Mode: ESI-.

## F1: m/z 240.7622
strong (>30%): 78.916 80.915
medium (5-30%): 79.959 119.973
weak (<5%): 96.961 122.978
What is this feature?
Likely inorganic or metal-containing ion. (p = 0.80). tR 56 s.

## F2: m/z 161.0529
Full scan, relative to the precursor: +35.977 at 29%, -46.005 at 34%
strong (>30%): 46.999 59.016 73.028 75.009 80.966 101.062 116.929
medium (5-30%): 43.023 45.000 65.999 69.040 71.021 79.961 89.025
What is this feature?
No confident formula. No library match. tR 67 s.

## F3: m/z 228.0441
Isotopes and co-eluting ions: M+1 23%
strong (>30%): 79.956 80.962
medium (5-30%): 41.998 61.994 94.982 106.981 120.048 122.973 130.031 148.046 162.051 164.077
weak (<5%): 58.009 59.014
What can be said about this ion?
Ion formula probably C8H10N3O3S-. tR 67 s.

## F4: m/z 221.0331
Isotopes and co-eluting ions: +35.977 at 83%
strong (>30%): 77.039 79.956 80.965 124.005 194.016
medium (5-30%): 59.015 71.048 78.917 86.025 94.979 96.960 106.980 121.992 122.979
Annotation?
Low-mass fragments fit 86.025 C3H4NO2-, 59.015 C2H3O2-. No confident formula. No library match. tR 61 s.

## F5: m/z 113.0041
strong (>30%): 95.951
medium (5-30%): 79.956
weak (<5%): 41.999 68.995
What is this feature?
Likely inorganic or metal-containing ion. (p = 0.80). tR 69 s.

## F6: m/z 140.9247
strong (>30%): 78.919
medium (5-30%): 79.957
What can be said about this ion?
Likely inorganic or metal-containing ion. (p = 0.80). tR 55 s.

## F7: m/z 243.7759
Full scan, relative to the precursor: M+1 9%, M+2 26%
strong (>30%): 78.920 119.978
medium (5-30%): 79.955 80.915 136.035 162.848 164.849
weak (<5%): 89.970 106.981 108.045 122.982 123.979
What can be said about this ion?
Likely inorganic or metal-containing ion. (p = 0.80). tR 56 s.

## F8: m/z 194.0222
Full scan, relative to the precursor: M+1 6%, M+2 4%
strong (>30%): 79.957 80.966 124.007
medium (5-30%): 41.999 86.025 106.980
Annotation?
Low-mass fragments fit 86.025 C3H4NO2-. Formula candidates: C4H8N3O4S- (score 0.12, explains 96%). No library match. tR 60 s.

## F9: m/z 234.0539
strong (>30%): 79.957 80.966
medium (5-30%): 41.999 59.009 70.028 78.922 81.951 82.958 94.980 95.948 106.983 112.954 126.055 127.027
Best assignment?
Formula candidates: C7H12N3O4S- (score 0.24, explains 63%). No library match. tR 62 s.

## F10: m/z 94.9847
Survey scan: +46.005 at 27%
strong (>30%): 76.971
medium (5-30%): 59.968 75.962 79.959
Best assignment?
Likely inorganic or metal-containing ion. (p = 0.80). tR 51 s.

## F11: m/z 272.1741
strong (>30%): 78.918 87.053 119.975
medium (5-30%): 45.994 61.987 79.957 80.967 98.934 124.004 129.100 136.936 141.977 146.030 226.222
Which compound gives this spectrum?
No confident formula. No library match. tR 54 s.

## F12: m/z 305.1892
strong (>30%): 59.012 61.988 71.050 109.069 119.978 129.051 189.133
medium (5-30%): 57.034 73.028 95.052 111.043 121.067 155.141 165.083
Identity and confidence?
Low-mass fragments fit 57.034 C3H5O-. Formula candidates: C14H29N2O3S- (score 0.14, explains 59%). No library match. tR 48 s.

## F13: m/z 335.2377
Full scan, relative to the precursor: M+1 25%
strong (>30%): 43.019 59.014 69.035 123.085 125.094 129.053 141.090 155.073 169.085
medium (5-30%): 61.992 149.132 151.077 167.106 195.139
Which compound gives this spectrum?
Low-mass fragments fit 59.014 C2H3O2-, 43.019 C2H3O-. No confident formula. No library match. tR 48 s.

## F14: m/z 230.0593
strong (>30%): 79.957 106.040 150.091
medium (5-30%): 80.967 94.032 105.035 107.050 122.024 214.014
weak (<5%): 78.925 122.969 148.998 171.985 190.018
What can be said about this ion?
Formula candidates: C8H12N3O3S- (score 0.62, explains 76%). If right, neutral C8H13N3O3S, [M-H]-. If C8H12N3O3S-: assigned ions: 171.985 C4H2N3O3S-, 122.024 C6H4NO2-, 105.035 C7H5O-, 94.032 C2H8NOS-, 80.967 HO3S-. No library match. tR 61 s.

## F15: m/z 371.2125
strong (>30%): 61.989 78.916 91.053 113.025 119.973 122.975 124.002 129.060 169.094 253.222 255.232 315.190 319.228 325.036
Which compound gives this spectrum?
No confident formula. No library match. tR 54 s.

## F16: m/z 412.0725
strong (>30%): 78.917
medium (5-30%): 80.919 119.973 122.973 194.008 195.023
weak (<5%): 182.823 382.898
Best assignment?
Likely inorganic or metal-containing ion. (p = 0.80). tR 61 s.

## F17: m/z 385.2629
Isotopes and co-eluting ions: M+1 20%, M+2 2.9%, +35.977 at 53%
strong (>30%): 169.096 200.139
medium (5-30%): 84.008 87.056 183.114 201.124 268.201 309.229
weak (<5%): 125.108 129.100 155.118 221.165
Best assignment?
Low-mass fragments fit 87.056 C3H7N2O-, 84.008 C3H2NO2-. No confident formula. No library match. tR 52 s.

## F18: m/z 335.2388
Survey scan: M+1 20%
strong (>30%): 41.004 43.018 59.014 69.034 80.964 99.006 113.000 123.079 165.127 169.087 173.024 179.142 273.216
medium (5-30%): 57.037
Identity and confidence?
Low-mass fragments fit 59.014 C2H3O2-, 57.037 C3H5O-, 43.018 C2H3O-, 41.004 C2HO-. No confident formula. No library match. tR 69 s.

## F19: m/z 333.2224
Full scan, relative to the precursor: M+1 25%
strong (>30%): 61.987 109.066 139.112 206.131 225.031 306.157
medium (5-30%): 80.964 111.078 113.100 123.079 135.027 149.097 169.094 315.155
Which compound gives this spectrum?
No confident formula. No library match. tR 69 s.

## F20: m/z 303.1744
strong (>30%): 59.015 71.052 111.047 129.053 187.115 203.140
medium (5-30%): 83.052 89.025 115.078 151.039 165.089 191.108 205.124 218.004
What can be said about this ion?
Low-mass fragments fit 89.025 C3H5O3-, 71.052 C4H7O-, 59.015 C2H3O2-. No confident formula. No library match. tR 48 s.

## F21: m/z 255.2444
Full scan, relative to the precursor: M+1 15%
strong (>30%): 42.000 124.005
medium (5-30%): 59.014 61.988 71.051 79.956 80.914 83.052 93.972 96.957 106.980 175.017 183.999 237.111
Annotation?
No confident formula. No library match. tR 64 s.

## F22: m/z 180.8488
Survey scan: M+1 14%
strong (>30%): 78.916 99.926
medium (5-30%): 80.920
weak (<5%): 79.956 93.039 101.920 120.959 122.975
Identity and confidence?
Likely inorganic or metal-containing ion. (p = 0.80). tR 59 s.

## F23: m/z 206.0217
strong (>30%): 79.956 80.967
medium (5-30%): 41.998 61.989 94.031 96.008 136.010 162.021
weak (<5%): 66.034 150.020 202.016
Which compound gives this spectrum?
Likely inorganic or metal-containing ion. (p = 0.80). tR 52 s.

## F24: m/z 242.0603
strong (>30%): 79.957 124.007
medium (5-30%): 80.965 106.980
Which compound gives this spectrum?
Formula candidates: C9H12N3O3S- (score 0.47, explains 88%). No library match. tR 64 s.

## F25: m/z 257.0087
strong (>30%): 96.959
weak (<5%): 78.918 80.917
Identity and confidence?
Likely inorganic or metal-containing ion. (p = 0.80). tR 61 s.

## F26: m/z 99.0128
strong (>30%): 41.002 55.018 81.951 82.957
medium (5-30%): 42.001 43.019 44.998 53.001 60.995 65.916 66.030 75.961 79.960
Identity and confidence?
Likely inorganic or metal-containing ion. A better scan would help confirm this. (p = 0.78). tR 64 s.

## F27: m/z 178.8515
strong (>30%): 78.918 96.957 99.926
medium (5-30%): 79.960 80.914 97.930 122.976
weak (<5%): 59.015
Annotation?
Likely inorganic or metal-containing ion. (p = 0.80). tR 59 s.

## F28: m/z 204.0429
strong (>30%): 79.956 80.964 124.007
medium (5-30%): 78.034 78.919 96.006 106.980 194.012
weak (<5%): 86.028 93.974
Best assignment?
Likely inorganic or metal-containing ion. (p = 0.80). tR 60 s.

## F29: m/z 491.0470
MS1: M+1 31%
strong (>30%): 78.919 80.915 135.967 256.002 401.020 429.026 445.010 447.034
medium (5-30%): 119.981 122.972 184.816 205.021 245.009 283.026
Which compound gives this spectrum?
Mass differences fit C2H6O to 445.010. No confident formula. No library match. tR 54 s.

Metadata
Organism or sample type: Haliotis discus hannai
Acquired on: ABI Sciex 5600 TripleTOF
Material: hepatopancreas
Method: negative ion mode, HILIC
Acclimation: 30 °C for 62 days
Treatment: 31 °C acute heat for 3 hours
Run details: heat exposure: group H exposure to 31°C for 3hours; chromatography: HILIC; Acquity UPLC BEH Amide (100 x 2.1mm, 1.7µm)
Title: Metabolomics Adaptation of Juvenile Pacific Abalone Haliotis discus hannai to Heat Stress
